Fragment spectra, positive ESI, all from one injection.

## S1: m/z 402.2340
(89.0587 56) / (103.0377 94) / (133.0877 147) / (175.0900 45) / (177.1147 80) / (222.1304 46) / (238.0432 45) / (260.9239 79) / (301.1413 185) C16H22NaO4+ (C4H11N3 lost) / (342.0598 58) / (364.0367 92) / (385.2079 770) C20H30N2NaO4+ (NH3 lost) / (385.2661 43) / (402.2332 1000) precursor
Call: Tentative composition C20H33N3NaO4+. Confidence 0.53. Elutes at 0.4 min.

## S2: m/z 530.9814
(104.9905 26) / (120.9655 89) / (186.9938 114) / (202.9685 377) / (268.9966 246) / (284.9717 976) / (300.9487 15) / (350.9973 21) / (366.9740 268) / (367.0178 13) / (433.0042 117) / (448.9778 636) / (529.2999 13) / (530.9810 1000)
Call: Reads as inorganic or metal-containing ion. Confidence 0.80. Elutes at 0.4 min.

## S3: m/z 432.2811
(89.0600 90) C4H9O2+ (*CCOCCO) / (104.9924 30) / (133.0848 144) C6H13O3+ (*CCOCCOCCO) / (177.1103 81) / (186.9944 101) / (221.1365 33) / (268.9981 167) / (309.1906 13) / (327.2024 18) / (371.2272 30) / (415.2523 839) C18H39O10+ (NH3 lost) / (432.2795 1000) precursor
Call: [M+NH4]+ of C18H38O10, probably Nonaethylene glycol, OCCOCCOCCOCCOCCOCCOCCOCCOCCO. Likely class: Organooxygen compounds. Confidence 0.84. Elutes at 0.4 min.
Candidates for C18H38O10 [M+NH4]+, with the chance of each: Nonaethylene glycol, OCCOCCOCCOCCOCCOCCOCCOCCOCCO (84%); not listed (16%)

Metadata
Source: Homo sapiens
Sample metadata: treatment: subcutaneous leptin; material: serum; time: 12 months; method: positive mode QTOF; clinical group: fatty liver disease (NAFLD)
Study: Metabolomics Workbench ST000677 - GNPS - Nonalcoholic steatohepatitis (NASH) changes with S.Q. Leptin administrations
Tags: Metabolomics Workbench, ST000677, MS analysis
